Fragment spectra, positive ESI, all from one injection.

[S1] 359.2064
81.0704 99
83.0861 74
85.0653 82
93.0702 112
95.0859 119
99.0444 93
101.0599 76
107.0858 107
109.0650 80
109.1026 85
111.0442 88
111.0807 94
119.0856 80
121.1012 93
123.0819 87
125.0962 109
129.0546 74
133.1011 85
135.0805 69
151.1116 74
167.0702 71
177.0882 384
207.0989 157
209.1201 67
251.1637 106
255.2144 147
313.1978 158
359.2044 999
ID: Low-mass fragments fit 135.0805 C9H11O+, 129.0546 C6H9O3+, 121.1012 C9H13+, 119.0856 C9H11+, 111.0807 C7H11O+, 111.0442 C6H7O2+, 109.0650 C7H9O+, 107.0858 C8H11+, 101.0599 C5H9O2+, 99.0444 C5H7O2+, 95.0859 C7H11+, 93.0702 C7H9+, 85.0653 C5H9O+, 83.0861 C6H11+, 81.0704 C6H9+. No formula scored well. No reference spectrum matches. Retention time: 3.5 min.

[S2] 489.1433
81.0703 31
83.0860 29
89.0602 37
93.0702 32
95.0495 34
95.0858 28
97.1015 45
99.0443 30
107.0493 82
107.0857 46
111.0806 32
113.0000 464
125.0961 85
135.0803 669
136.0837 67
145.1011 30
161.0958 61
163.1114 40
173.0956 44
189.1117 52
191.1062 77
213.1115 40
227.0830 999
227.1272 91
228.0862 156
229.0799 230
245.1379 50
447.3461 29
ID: Low-mass fragments fit 107.0493 C7H7O+. No formula scored well. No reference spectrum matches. Retention time: 3.9 min.

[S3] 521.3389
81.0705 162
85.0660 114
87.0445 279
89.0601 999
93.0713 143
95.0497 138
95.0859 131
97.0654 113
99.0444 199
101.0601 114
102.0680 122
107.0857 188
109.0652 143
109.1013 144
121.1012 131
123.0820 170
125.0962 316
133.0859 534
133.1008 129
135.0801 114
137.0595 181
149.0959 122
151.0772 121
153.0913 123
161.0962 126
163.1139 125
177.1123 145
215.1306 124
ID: Low-mass fragments fit 121.1012 C9H13+, 109.1013 C8H13+, 109.0652 C7H9O+, 107.0857 C8H11+, 101.0601 C5H9O2+, 99.0444 C5H7O2+, 97.0654 C6H9O+, 95.0859 C7H11+, 95.0497 C6H7O+, 89.0601 C4H9O2+, 87.0445 C4H7O2+, 81.0705 C6H9+. Commonly read as 89.0601 (polyethylene glycol unit), though other structures fit. No formula scored well. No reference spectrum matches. Retention time: 3.4 min.

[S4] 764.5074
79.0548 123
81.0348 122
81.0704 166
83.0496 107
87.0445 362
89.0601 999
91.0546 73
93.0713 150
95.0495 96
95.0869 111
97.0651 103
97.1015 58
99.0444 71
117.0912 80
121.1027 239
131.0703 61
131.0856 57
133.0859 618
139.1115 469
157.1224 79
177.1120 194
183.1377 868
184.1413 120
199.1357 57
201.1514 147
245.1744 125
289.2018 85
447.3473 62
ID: Low-mass fragments fit 157.1224 C9H17O2+, 131.0856 C10H11+, 131.0703 C6H11O3+, 117.0912 C6H13O2+, 99.0444 C5H7O2+, 97.1015 C7H13+, 97.0651 C6H9O+, 95.0495 C6H7O+, 91.0546 C7H7+, 89.0601 C4H9O2+, 87.0445 C4H7O2+, 83.0496 C5H7O+, 81.0704 C6H9+, 79.0548 C6H7+. Commonly read as 89.0601 (polyethylene glycol unit), though other structures fit. No formula scored well. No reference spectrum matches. Retention time: 3.7 min.

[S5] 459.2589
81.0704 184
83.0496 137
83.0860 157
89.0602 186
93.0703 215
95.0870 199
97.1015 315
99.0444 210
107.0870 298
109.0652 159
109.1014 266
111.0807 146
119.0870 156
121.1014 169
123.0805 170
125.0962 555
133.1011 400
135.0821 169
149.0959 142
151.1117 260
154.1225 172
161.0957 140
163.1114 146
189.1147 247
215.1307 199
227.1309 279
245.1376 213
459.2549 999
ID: Low-mass fragments fit 151.1117 C10H15O+, 121.1014 C9H13+, 111.0807 C7H11O+, 109.1014 C8H13+, 109.0652 C7H9O+, 99.0444 C5H7O2+, 97.1015 C7H13+, 93.0703 C7H9+, 89.0602 C4H9O2+, 83.0860 C6H11+, 83.0496 C5H7O+, 81.0704 C6H9+. Commonly read as 89.0602 (polyethylene glycol unit), though other structures fit. No formula scored well. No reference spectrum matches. Retention time: 3.9 min.

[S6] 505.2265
83.0495 70 C5H7O+
83.0860 216 C6H11+
89.0601 78 C4H9O2+
93.0703 51 C7H9+
95.0859 60 C7H11+
101.0600 200 C5H9O2+
107.0858 51 C8H11+
111.0442 343 C6H7O2+
111.0805 164 C7H11O+
125.0960 77
129.0546 190 C6H9O3+
139.0751 79 C8H11O2+
147.0646 76 C6H11O4+
157.0858 162 C8H13O3+
175.0963 312 C8H15O4+
185.0806 540 C9H13O4+
186.0840 68
203.0909 219 C9H15O5+
213.1118 999 C11H17O4+
214.1153 133
227.1271 66
231.1221 268 C11H19O5+
323.1484 64 C17H23O6+ (C6H14O6 lost)
331.1377 120
341.1589 262 C17H25O7+ (C6H12O5 lost)
342.1621 65
359.1693 594 C17H27O8+ (C6H10O4 lost)
360.1727 129
ID: Tentative composition C23H37O12+. Retention time: 3.7 min.

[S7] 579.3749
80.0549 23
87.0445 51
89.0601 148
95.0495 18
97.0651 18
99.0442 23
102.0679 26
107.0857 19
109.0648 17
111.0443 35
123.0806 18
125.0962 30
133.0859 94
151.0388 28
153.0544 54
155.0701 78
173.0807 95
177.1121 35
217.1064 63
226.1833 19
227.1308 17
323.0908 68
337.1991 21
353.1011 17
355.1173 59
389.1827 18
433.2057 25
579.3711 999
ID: Low-mass fragments fit 111.0443 C6H7O2+, 109.0648 C7H9O+, 107.0857 C8H11+, 99.0442 C5H7O2+, 97.0651 C6H9O+, 95.0495 C6H7O+, 89.0601 C4H9O2+, 87.0445 C4H7O2+. Commonly read as 89.0601 (polyethylene glycol unit), though other structures fit. Ranked ion formulas (unconfirmed): C30H51N4O7+ (score 0.09, explains 78%). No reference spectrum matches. Retention time: 3.7 min.

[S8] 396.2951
81.0704 81 C6H9+
85.0652 70 C5H9O+
87.0445 91 C4H7O2+
93.0702 96 C7H9+
95.0494 61 C6H7O+
95.0859 91 C7H11+
97.0651 58 C6H9O+
99.0444 107 C5H7O2+
101.0600 999 C5H9O2+
102.0644 61
107.0857 101 C8H11+
109.0650 90 C7H9O+
109.1013 65 C8H13+
111.0818 64
119.0856 66 C9H11+
121.1012 60 C9H13+
123.0804 89
125.0612 56
125.0961 130
127.1116 62 C8H15O+
133.1028 69
135.0803 74 C9H11O+
145.1009 57 C11H13+
147.1167 55 C11H15+
149.0979 59
153.0908 92 C9H13O2+
155.1085 64
209.1200 131
ID: C19H42NO7+; most likely C19H38O7 as [M+NH4]+. No structure assigned. Retention time: 3.7 min.

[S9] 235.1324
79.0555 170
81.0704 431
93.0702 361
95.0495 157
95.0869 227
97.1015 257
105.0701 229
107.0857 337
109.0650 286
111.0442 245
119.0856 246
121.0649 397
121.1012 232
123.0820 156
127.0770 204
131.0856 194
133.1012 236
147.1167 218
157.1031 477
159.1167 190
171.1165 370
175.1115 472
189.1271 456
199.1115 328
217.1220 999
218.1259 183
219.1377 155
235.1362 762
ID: Precursor loses H2O to 217.1220, CH2O2 to 189.1271, C2H4O2 to 175.1115, CH2O2 + H2O to 171.1165. Low-mass fragments fit 171.1165 C13H15+, 159.1167 C12H15+, 147.1167 C11H15+, 131.0856 C10H11+, 121.1012 C9H13+, 121.0649 C8H9O+, 119.0856 C9H11+, 111.0442 C6H7O2+, 109.0650 C7H9O+, 107.0857 C8H11+, 105.0701 C8H9+, 97.1015 C7H13+, 95.0495 C6H7O+, 93.0702 C7H9+, 81.0704 C6H9+. No formula scored well. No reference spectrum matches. Retention time: 3.8 min.

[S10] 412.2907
81.0704 141 C6H9+
83.0497 59 C5H7O+
87.0445 131 C4H7O2+
89.0601 378 C4H9O2+
93.0703 141 C7H9+
95.0495 74 C6H7O+
95.0858 125 C7H11+
97.0651 99 C6H9O+
99.0443 117 C5H7O2+
107.0857 80 C8H11+
109.0650 71 C7H9O+
111.0805 59 C7H11O+
121.1012 210 C9H13+
123.0805 95
125.0961 114
133.0859 201
139.1116 449 C9H15O+
153.0908 70 C9H13O2+
157.1221 68 C9H17O2+
183.1378 999 C11H19O2+
184.1412 119
201.1481 179 C11H21O3+
209.1167 88 C12H17O3+
245.1743 130
289.2007 111
377.2536 332 C19H37O7+ (H2O + NH3 lost)
378.2580 89
395.2643 63 C19H39O8+ (NH3 lost)
ID: C19H42NO8+; most likely C19H38O8 as [M+NH4]+. No structure assigned. Retention time: 3.5 min.

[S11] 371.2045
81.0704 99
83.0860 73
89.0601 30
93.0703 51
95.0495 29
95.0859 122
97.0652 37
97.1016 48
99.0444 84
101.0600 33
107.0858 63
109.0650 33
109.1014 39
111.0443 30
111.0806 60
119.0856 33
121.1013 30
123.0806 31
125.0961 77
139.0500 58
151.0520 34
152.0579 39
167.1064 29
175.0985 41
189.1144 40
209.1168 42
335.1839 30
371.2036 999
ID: Precursor loses 2 H2O to 335.1839. Low-mass fragments fit 139.0500 C6H7N2O2+, 121.1013 C9H13+, 119.0856 C9H11+, 111.0806 C7H11O+, 111.0443 C6H7O2+, 109.1014 C8H13+, 109.0650 C7H9O+, 107.0858 C8H11+, 101.0600 C5H9O2+, 99.0444 C5H7O2+, 97.1016 C7H13+, 97.0652 C6H9O+, 95.0859 C7H11+, 95.0495 C6H7O+, 93.0703 C7H9+, 89.0601 C4H9O2+, 83.0860 C6H11+, 81.0704 C6H9+. Commonly read as 89.0601 (polyethylene glycol unit), though other structures fit. No formula scored well. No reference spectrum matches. Retention time: 3.8 min.

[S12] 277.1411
81.0704 69 C6H9+ (C8H13NaO4 lost)
93.0702 98 C7H9+ (C7H13NaO4 lost)
95.0495 46 C6H7O+ (C8H15NaO3 lost)
95.0858 107 C7H11+ (C7H11NaO4 lost)
99.0443 56 C5H7O2+ (C9H15NaO2 lost)
105.0701 73 C8H9+ (C6H13NaO4 lost)
107.0857 95 C8H11+ (C6H11NaO4 lost)
109.0650 68 C7H9O+ (C7H13NaO3 lost)
109.1013 78 C8H13+ (C6H9NaO4 lost)
111.0806 52 C7H11O+ (C7H11NaO3 lost)
119.0856 64 C9H11+ (C5H11NaO4 lost)
121.0648 45 C8H9O+ (C6H13NaO3 lost)
121.1012 72 C9H13+ (C5H9NaO4 lost)
123.0804 54
125.0962 44
131.0855 44 C10H11+ (C4H11NaO4 lost)
133.1010 65
135.0802 47 C9H11O+ (C5H11NaO3 lost)
145.1009 60 C11H13+ (C3H9NaO4 lost)
147.1166 50 C11H15+ (C3H7NaO4 lost)
149.1324 47 C11H17+ (C3H5NaO4 lost)
157.1031 47
159.1165 55 C12H15+ (C2H7NaO4 lost)
175.0422 85
203.0368 88
221.0473 44
259.1690 45
277.1406 999 precursor
ID: C14H22NaO4+; most likely C14H22O4 as [M+Na]+. No structure assigned. This ion alone may not settle the call. Retention time: 3.6 min.

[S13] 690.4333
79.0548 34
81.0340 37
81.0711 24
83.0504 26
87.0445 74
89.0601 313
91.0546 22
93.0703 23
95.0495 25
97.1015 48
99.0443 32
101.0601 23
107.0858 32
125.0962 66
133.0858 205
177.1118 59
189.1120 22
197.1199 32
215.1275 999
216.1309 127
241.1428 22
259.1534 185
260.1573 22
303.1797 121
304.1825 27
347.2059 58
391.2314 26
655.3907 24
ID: Low-mass fragments fit 89.0601 C4H9O2+, 87.0445 C4H7O2+. Commonly read as 89.0601 (polyethylene glycol unit), though other structures fit. No formula scored well. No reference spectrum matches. Retention time: 3.6 min.

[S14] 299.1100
79.0547 65 C6H7+
81.0704 161 C6H9+
83.0496 60 C5H7O+
83.0860 87 C6H11+
85.0653 73 C5H9O+
93.0703 149 C7H9+
95.0495 64 C6H7O+
95.0859 152 C7H11+
97.0651 239 C6H9O+
97.1015 76 C7H13+
99.0443 84 C5H7O2+
105.0701 71 C8H9+ (C4H11NaO7 lost)
107.0857 120 C8H11+ (C4H9NaO7 lost)
109.0662 75
109.1026 108
111.0806 183 C7H11O+ (C5H9NaO6 lost)
115.0390 60 C5H7O3+ (C7H13NaO4 lost)
121.0649 66 C8H9O+ (C4H11NaO6 lost)
121.1012 87 C9H13+ (C3H7NaO7 lost)
123.0805 67
125.0961 126
133.1011 73
139.0751 65 C8H11O2+ (C4H9NaO5 lost)
154.0721 159
185.1561 79
226.1798 146
263.1680 66
299.1099 999 precursor
ID: [M+Na]+ of C12H20O7; probably Triethyl citrate, CCOC(=O)CC(O)(CC(=O)OCC)C(=O)OCC or a near isomer. A better scan would help confirm this. Retention time: 3.5 min.
Ranked candidates for C12H20O7 [M+Na]+: Triethyl citrate, CCOC(=O)CC(O)(CC(=O)OCC)C(=O)OCC (0.37) | CCOC(=O)C(O)C1CCC(C(O)C(=O)OCC)O1 (0.03) | not listed (0.60)

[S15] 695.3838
79.0547 19 C6H7+
81.0341 19 C5H5O+
81.0711 8
83.0496 15 C5H7O+
87.0446 14 C4H7O2+
89.0601 39 C4H9O2+
91.0548 10 C7H7+
93.0701 12 C7H9+
95.0495 20 C6H7O+
95.0869 8
97.0653 9 C6H9O+
99.0445 10 C5H7O2+
105.0702 13 C8H9+
107.0858 10 C8H11+
109.0661 9
119.0869 8
123.0805 13
125.0973 7
131.0855 14 C10H11+
133.0858 21
137.0594 12 C8H9O2+
149.0978 9
151.0775 7
167.0724 7
184.0731 11 C9H12O4+•
447.3534 8
507.2775 15 C22H44NaO11+ (C9H16O4 lost)
695.3815 999 precursor
ID: C31H60NaO15+; most likely C31H60O15 as [M+Na]+. No structure assigned. This ion alone may not settle the call. Retention time: 3.6 min.

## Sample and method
Source given for the study: environmental samples
MS platform: Q Exactive
Study design: Samples were analyzed by untargeted data-dependent MS/MS to profile the chemicals of the indoor habitat. The runs include blanks and a QC, and no treatment comparison is designed.
Material: surface swab
Extract: 50% ethanol swab
Setting: roommates apartment
Data set: MS Human Habitat Group 4
Accession: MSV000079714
